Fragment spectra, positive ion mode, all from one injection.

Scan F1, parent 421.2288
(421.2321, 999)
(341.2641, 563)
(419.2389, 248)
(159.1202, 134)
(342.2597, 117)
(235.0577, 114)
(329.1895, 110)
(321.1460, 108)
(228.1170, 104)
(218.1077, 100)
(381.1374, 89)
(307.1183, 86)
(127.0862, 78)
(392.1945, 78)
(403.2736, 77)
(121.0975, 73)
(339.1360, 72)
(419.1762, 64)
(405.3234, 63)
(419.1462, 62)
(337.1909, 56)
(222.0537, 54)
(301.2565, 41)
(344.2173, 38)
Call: Best ion formula, uncertain: C18H39NaO7P+. This scan alone may not settle the call. Retention 6.2 min.

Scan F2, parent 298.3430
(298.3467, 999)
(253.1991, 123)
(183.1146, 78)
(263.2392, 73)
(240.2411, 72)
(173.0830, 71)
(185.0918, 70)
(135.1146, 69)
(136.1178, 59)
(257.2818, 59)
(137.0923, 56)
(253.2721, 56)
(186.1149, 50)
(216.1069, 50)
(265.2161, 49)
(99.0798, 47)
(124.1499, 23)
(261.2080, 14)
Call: Best ion formula, uncertain: C20H44N+. This scan alone may not settle the call. Retention 6.2 min.

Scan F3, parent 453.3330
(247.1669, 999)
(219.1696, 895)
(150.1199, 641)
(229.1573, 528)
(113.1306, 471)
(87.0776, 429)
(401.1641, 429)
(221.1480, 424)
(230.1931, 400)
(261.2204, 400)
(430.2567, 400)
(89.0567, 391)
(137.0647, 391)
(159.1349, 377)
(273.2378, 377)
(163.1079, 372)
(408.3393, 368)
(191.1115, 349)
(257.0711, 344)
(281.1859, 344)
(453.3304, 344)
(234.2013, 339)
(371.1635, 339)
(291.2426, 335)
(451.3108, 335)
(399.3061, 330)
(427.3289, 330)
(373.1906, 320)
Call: Best ion formula, uncertain: C30H45O3+. This scan alone may not settle the call. Some main peaks are unassigned, so the spectrum may be mixed. Retention 6.2 min.

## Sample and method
Organism: Homo sapiens
Mass spectrometer: maXis
Preparation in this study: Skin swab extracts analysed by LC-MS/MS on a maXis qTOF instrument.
Material: skin swab extract
Dataset: skin swabs
Tags: skin swabs, lesions
